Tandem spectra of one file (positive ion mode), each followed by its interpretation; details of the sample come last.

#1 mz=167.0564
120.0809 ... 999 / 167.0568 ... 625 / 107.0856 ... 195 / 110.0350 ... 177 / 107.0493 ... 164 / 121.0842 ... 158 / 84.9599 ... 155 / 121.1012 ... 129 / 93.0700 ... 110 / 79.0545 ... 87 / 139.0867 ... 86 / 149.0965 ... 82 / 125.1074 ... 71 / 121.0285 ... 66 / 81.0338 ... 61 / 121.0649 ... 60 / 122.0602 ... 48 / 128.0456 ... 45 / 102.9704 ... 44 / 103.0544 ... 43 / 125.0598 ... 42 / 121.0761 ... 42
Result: Ion formula C6H7N4O2+; adduct and structure open. Much of the strong signal is not assigned to this ion. tR 0.8 min.

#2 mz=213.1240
185.1036 ... 999 / 213.1236 ... 740 [precursor] / 177.1027 ... 618 [C10H13N2O+] / 195.1133 ... 402 [C10H15N2O2+] / 170.0801 ... 348 / 135.0917 ... 309 [C8H11N2+] / 149.1075 ... 217 [C9H13N2+] / 153.0549 ... 179 [C8H9O3+] / 150.0078 ... 88 / 72.0812 ... 81 [C4H10N+] / 151.0866 ... 68 [C8H11N2O+] / 134.0602 ... 61 [C8H8NO+] / 196.0970 ... 52 [C10H14NO3+] / 197.0669 ... 50 / 123.0923 ... 50 [C7H11N2+] / 195.0656 ... 49 / 165.1027 ... 48 [C9H13N2O+] / 168.1021 ... 47 [C9H14NO2+] / 121.0284 ... 46 [C7H5O2+] / 167.0703 ... 45 [C9H11O3+] / 194.1177 ... 45 / 166.0867 ... 43 [C9H12NO2+]
Result: C10H17N2O3+; most likely C10H16N2O3 as [M+H]+. No structure assigned. tR 0.8 min.

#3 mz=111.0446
111.0442 ... 999 [precursor] / 87.0042 ... 460 / 55.0548 ... 264 [C4H7+] / 79.0182 ... 247 [C5H3O+] / 83.0494 ... 243 [C5H7O+] / 65.0391 ... 180 [C5H5+] / 56.9654 ... 178 / 88.0233 ... 164 / 55.0184 ... 96 [C3H3O+] / 88.0044 ... 81 / 69.0339 ... 77 [C4H5O+] / 82.0654 ... 69 / 67.0547 ... 67 [C5H7+] / 96.0095 ... 67 / 97.0096 ... 59 / 93.0700 ... 55 / 69.0703 ... 46 / 83.0603 ... 35 / 83.0857 ... 35 / 70.0131 ... 31 / 77.0131 ... 31 / 93.0337 ... 27 [C6H5O+]
Result: Ion formula C6H7O2+; adduct and structure open. tR 0.8 min.

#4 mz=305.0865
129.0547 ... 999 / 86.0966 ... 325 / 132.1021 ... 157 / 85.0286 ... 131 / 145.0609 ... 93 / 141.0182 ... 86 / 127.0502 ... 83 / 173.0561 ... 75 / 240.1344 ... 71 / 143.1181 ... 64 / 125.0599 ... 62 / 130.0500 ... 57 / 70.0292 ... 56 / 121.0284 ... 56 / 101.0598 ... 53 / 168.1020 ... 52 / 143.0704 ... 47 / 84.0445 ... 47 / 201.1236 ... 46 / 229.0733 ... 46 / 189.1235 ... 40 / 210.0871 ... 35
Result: Precursor loses C6H8O6 to 129.0547. Fragments with one fitting formula: 173.0561 C6H9N2O4+, 145.0609 C5H9N2O3+, 130.0500 C5H8NO3+, 129.0547 C6H9O3+, 127.0502 C5H7N2O2+, 125.0599 C7H9O2+, 101.0598 C5H9O2+, 86.0966 C5H12N+, 85.0286 C4H5O2+, 70.0292 C3H4NO+. Commonly read as 86.0966 (leucine or isoleucine immonium), though other structures fit. tR 0.8 min.

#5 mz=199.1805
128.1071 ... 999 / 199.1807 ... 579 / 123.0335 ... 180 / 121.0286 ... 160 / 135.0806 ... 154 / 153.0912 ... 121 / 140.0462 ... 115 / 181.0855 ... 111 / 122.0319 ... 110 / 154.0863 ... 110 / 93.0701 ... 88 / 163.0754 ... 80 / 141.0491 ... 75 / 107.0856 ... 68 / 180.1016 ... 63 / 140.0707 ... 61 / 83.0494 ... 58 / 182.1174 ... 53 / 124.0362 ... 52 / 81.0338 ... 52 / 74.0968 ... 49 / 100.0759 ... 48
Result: Best ion formula, uncertain: C11H23N2O+. tR 0.9 min.

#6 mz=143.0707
143.0705 ... 999 [precursor] / 126.0915 ... 519 / 72.0811 ... 378 / 71.0495 ... 224 [C4H7O+] / 97.0650 ... 204 [C6H9O+] / 85.0650 ... 196 [C5H9O+] / 111.0442 ... 186 [C6H7O2+] / 69.0703 ... 153 [C5H9+] / 55.0548 ... 127 [C4H7+] / 57.0704 ... 121 [C4H9+] / 84.9599 ... 113 / 83.0494 ... 111 [C5H7O+] / 107.0857 ... 105 / 97.1014 ... 104 / 125.0962 ... 98 / 69.0339 ... 90 [C4H5O+] / 125.0598 ... 85 [C7H9O2+] / 98.0602 ... 76 / 83.0858 ... 76 / 79.0545 ... 64 [C6H7+] / 114.0915 ... 60 / 81.0701 ... 50 [C6H9+]
Result: Best ion formula, uncertain: C7H11O3+. tR 0.9 min.

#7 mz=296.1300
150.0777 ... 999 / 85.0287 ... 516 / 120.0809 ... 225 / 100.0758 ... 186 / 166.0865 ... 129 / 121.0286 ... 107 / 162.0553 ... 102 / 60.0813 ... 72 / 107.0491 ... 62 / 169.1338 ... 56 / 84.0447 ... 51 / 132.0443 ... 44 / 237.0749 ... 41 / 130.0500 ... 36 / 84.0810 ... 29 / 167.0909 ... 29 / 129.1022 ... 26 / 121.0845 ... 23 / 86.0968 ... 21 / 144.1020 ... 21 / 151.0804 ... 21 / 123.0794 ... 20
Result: Fragments with one fitting formula: 150.0777 C6H8N5+, 120.0809 C8H10N+, 100.0758 C5H10NO+, 85.0287 C4H5O2+, 84.0447 C4H6NO+, 60.0813 C3H10N+. Commonly read as 120.0809 (phenylalanine immonium), 85.0287 (the acylcarnitine marker), though other structures fit. tR 0.9 min.

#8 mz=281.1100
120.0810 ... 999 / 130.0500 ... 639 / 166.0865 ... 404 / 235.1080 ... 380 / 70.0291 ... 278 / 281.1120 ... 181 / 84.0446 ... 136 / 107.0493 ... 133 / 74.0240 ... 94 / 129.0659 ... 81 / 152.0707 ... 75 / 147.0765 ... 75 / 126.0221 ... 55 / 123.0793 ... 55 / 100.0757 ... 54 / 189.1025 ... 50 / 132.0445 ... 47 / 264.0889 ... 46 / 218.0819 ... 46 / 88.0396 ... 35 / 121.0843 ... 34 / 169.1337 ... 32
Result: Fragments with one fitting formula: 152.0707 C8H10NO2+, 147.0765 C5H11N2O3+, 130.0500 C5H8NO3+, 129.0659 C5H9N2O2+, 120.0810 C8H10N+, 107.0493 C7H7O+, 100.0757 C5H10NO+, 84.0446 C4H6NO+, 74.0240 C2H4NO2+, 70.0291 C3H4NO+. Commonly read as 120.0810 (phenylalanine immonium), though other structures fit. tR 0.9 min.

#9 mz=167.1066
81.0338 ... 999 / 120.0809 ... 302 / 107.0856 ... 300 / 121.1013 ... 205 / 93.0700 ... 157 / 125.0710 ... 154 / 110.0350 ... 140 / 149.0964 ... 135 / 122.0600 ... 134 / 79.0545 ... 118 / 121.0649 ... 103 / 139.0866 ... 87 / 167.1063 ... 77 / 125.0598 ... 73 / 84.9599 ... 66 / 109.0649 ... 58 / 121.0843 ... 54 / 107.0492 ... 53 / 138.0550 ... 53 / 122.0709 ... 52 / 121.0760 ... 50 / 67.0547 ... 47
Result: Precursor loses H2O to 149.0964, CH2O2 to 121.1013, C2H6O to 121.0649, C2H4O2 to 107.0856. Fragments with one fitting formula: 149.0964 C10H13O+, 125.0710 C6H9N2O+, 125.0598 C7H9O2+, 122.0709 C6H8N3+, 121.1013 C9H13+, 121.0760 C7H9N2+, 121.0649 C8H9O+, 120.0809 C8H10N+, 110.0350 C4H4N3O+, 109.0649 C7H9O+, 107.0856 C8H11+, 107.0492 C7H7O+, 93.0700 C7H9+, 81.0338 C5H5O+, 79.0545 C6H7+. Commonly read as 120.0809 (phenylalanine immonium), though other structures fit. tR 0.9 min.

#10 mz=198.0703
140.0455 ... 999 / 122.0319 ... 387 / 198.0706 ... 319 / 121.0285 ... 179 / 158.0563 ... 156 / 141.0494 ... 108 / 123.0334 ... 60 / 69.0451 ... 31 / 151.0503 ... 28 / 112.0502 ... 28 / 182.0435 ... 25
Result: C7H9N4O3+; most likely C7H8N4O3 as [M+H]+. No structure assigned. Class: Imidazopyrimidines. What was isolated is the M+1 isotope of that ion. tR 0.9 min.

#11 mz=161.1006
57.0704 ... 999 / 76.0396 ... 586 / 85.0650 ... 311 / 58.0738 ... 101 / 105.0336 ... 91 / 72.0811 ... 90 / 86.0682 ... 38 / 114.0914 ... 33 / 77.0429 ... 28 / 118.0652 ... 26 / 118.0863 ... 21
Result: C7H14NO3+; most likely C7H13NO3 as [M+H]+. No structure assigned. Class: Carboxylic acids and derivatives. What was isolated is the M+1 isotope of that ion. tR 0.9 min.

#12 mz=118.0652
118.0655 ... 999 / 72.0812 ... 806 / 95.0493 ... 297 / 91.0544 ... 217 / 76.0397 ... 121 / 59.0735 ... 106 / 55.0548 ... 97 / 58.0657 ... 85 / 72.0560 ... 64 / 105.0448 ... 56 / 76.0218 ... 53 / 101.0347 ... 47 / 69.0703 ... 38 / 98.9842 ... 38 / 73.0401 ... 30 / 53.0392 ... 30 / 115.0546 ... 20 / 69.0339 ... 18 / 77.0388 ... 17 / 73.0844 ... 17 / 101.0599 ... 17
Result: Best ion formula, uncertain: C8H8N+. tR 0.9 min.

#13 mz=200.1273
154.0863 ... 999 [C8H12NO2+] / 200.1279 ... 541 [precursor] / 141.0118 ... 496 / 182.1177 ... 467 [C10H16NO2+] / 121.0649 ... 286 [C8H9O+] / 135.0806 ... 268 [C9H11O+] / 93.0700 ... 261 [C7H9+] / 164.1070 ... 256 [C10H14NO+] / 137.0963 ... 253 [C9H13O+] / 119.0857 ... 248 [C9H11+] / 170.1178 ... 222 [C9H16NO2+] / 126.0915 ... 222 [C7H12NO+] / 76.0396 ... 209 [C2H6NO2+] / 84.0447 ... 188 [C4H6NO+] / 83.0493 ... 184 [C5H7O+] / 95.0857 ... 182 [C7H11+] / 153.0913 ... 176 [C9H13O2+] / 140.0462 ... 170 [C7H8O3+•] / 181.0858 ... 165 / 107.0857 ... 151 [C8H11+] / 155.0708 ... 148 [C8H11O3+] / 165.0912 ... 143 [C10H13O2+]
Result: Best ion formula, uncertain: C10H18NO3+. This scan alone may not settle the call. tR 0.9 min.

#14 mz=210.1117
210.1125 ... 999 [precursor] / 105.0336 ... 859 [C7H5O+] / 107.0492 ... 622 [C7H7O+] / 135.0442 ... 384 [C8H7O2+] / 192.1017 ... 281 [C11H14NO2+] / 133.0650 ... 246 [C9H9O+] / 110.0602 ... 174 [C6H8NO+] / 149.0599 ... 166 [C9H9O2+] / 154.0612 ... 166 / 168.1019 ... 154 [C9H14NO2+] / 121.0285 ... 133 [C7H5O2+] / 151.0754 ... 120 [C9H11O2+] / 125.0711 ... 102 / 167.0817 ... 101 / 151.0393 ... 81 [C8H7O3+] / 149.0713 ... 79 / 164.0703 ... 77 [C9H10NO2+] / 101.0598 ... 76 [C5H9O2+] / 126.0663 ... 74 / 131.0493 ... 74 [C9H7O+] / 150.0915 ... 71 [C9H12NO+] / 81.0337 ... 68 [C5H5O+]
Result: C11H16NO3+; most likely C11H15NO3 as [M+H]+. No structure assigned. tR 1.0 min.

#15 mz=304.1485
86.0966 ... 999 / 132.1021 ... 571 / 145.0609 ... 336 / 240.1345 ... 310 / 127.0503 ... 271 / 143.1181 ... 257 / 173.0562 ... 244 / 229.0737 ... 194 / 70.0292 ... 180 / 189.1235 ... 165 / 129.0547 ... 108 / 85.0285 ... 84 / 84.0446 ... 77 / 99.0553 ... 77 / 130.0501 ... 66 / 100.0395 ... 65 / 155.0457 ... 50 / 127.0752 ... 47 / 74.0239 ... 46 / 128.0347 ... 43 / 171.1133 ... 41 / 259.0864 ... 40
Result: Fragments with one fitting formula: 145.0609 C5H9N2O3+, 143.1181 C7H15N2O+, 132.1021 C6H14NO2+, 129.0547 C6H9O3+, 127.0503 C5H7N2O2+, 100.0395 C4H6NO2+, 99.0553 C4H7N2O+, 86.0966 C5H12N+, 85.0285 C4H5O2+, 84.0446 C4H6NO+, 70.0292 C3H4NO+. Commonly read as 86.0966 (leucine or isoleucine immonium), though other structures fit. tR 1.0 min.

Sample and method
Organism: Homo sapiens
Instrument: Q Exactive
Sample: extract: methanol; material: urine; method: C18 positive ESI, Q Exactive; clinical group: healthy
Study: Amerindians UrbanizationGradient
